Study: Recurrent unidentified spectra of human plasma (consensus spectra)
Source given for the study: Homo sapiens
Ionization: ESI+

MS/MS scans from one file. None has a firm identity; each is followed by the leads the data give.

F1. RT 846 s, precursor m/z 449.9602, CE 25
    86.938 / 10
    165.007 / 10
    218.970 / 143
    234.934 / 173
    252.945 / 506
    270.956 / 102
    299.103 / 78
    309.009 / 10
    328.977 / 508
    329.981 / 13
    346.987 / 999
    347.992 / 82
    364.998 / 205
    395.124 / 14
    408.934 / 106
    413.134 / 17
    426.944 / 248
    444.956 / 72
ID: Reads as inorganic or metal-containing ion.

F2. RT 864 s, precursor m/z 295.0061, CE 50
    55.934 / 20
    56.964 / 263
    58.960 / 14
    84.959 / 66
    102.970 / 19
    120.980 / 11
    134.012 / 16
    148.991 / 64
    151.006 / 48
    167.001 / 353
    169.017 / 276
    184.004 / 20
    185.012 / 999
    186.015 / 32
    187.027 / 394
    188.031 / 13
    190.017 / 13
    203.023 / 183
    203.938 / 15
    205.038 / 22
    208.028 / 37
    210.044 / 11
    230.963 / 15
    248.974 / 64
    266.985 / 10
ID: Likely calcium adduct ion: CaC10H11N2O4S+.

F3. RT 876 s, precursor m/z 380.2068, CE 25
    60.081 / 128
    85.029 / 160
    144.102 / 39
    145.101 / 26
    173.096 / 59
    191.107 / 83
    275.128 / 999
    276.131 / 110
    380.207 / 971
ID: Peaks explained: 275.128 C16H19O4+, 85.029 C4H5O2+. Ion formula probably C20H30NO6+.

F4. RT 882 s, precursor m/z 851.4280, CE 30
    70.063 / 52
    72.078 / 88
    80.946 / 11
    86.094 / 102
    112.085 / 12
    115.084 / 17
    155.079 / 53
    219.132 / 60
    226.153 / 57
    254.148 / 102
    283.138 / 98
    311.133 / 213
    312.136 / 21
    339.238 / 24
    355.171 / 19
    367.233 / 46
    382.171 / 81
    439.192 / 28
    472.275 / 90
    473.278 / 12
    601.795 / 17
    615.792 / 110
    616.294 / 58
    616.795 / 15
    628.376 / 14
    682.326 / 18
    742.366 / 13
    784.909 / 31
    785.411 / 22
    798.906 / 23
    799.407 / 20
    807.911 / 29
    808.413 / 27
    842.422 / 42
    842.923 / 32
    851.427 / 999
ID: Fragments: 339.238 C16H35O7+, 254.148 C10H21N3NaO3+, 226.153 C9H21N3NaO2+. Ion formula probably C40H60N8NaO11+.

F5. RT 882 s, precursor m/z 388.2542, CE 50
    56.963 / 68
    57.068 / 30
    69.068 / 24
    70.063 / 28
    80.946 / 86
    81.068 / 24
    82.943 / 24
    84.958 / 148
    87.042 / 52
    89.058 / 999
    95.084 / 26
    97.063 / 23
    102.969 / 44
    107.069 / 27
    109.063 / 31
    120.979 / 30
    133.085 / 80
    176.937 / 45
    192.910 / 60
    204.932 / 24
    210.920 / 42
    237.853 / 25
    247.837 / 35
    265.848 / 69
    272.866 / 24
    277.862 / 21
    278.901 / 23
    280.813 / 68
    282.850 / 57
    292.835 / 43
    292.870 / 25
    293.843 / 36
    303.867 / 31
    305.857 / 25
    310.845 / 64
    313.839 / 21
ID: Ion formula probably C16H38NO9+.

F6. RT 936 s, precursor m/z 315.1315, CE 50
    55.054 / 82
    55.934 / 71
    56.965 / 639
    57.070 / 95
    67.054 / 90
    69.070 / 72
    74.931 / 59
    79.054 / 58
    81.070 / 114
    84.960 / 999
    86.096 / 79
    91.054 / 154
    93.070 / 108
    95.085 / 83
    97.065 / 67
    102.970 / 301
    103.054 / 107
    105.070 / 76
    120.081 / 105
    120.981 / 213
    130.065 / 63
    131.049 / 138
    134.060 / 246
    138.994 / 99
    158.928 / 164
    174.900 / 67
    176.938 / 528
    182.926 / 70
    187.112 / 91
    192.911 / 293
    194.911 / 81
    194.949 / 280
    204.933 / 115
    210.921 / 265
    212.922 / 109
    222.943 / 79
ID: Likely calcium adduct ion: CaC10H28N2O4Cl+.

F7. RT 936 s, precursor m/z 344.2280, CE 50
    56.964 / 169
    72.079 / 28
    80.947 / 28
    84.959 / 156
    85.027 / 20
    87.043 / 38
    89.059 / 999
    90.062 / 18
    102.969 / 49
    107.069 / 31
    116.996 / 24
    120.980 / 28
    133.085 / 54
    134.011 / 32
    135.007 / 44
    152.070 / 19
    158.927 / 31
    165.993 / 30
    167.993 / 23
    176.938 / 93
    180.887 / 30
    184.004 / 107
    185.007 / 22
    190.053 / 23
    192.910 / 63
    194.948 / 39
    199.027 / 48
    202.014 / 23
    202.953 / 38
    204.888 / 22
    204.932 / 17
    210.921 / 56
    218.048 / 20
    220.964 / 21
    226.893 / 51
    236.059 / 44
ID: The ion is C14H34NO8+.

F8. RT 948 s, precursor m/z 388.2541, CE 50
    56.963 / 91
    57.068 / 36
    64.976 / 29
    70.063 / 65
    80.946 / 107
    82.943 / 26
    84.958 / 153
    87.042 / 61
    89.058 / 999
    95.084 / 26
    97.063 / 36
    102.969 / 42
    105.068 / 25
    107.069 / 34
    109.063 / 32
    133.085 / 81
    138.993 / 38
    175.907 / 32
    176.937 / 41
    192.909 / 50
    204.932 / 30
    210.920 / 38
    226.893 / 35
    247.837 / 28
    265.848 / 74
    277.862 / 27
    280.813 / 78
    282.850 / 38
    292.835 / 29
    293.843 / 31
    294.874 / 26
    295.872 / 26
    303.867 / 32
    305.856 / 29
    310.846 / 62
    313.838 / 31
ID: Ion formula probably C16H38NO9+.

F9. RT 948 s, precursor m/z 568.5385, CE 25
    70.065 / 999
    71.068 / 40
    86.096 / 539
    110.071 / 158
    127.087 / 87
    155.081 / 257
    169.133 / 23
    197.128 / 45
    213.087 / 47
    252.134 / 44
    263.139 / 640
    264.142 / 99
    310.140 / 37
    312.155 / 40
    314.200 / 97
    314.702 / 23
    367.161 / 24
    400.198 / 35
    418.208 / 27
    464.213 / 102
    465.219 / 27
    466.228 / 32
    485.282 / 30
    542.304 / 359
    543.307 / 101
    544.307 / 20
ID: Reads as inorganic or metal-containing ion. A better scan would help confirm this.

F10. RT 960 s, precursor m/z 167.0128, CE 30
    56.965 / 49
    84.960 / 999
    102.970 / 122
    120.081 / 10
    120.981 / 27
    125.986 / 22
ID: Reads as inorganic or metal-containing ion.

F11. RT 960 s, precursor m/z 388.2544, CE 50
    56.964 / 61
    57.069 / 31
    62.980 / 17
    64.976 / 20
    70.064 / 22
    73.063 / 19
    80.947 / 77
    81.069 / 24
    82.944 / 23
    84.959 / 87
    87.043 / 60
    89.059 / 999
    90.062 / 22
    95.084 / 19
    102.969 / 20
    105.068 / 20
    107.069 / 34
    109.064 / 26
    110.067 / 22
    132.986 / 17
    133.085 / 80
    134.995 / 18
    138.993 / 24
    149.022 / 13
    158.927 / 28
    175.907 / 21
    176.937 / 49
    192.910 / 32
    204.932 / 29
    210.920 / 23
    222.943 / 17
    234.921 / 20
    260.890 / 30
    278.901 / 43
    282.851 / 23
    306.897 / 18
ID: Ion formula probably C16H38NO9+.

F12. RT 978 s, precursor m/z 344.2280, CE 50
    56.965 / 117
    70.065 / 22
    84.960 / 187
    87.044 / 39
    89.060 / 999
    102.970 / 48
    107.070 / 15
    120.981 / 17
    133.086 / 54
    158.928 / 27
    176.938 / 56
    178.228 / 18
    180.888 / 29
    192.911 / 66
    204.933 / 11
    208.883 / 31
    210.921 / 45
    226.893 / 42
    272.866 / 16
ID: [M+NH4]+ of C14H30O8; a weak lead is heptaethylene glycol, OCCOCCOCCOCCOCCOCCOCCO or something close to it. Another ion of the same compound would help confirm this.

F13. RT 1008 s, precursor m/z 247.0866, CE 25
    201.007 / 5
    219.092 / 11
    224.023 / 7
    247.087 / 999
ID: Likely formula C16H10N2O ([M+H]+, ion C16H11N2O+).

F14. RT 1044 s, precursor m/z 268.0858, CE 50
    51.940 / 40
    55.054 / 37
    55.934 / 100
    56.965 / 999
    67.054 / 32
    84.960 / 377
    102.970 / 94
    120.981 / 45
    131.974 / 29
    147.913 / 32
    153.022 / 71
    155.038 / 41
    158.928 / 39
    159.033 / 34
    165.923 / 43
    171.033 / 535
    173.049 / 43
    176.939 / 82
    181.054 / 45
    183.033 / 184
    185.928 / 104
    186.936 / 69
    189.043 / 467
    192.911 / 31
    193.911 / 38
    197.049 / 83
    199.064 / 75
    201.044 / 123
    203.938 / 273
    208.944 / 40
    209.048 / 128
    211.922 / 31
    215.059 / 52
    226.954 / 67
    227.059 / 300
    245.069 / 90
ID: Likely calcium adduct ion: CaC11H18NO4+.

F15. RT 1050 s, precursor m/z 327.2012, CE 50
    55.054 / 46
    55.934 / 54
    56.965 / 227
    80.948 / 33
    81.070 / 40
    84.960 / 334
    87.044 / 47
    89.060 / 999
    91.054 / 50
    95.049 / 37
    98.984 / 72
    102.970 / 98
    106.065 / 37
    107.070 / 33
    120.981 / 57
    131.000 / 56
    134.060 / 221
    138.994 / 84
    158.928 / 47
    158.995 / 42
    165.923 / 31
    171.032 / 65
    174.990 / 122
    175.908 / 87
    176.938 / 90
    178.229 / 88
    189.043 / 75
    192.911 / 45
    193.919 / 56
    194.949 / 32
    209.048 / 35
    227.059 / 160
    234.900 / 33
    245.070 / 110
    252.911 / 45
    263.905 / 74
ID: Assigned ions: 91.054 C7H7+, 89.060 C4H9O2+. Tentatively heptaethylene glycol, OCCOCCOCCOCCOCCOCCOCCO (C14H30O8, [M+H]+). Much of the strong signal is not assigned to this ion.

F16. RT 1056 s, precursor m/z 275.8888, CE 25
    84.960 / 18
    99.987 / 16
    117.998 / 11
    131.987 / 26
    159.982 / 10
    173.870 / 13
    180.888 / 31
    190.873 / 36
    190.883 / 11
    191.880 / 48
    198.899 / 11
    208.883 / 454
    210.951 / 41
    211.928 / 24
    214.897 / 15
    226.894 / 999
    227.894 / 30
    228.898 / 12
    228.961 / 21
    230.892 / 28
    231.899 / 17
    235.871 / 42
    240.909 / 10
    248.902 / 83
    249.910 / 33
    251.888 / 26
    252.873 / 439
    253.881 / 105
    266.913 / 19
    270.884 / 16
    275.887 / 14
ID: Reads as inorganic or metal-containing ion.
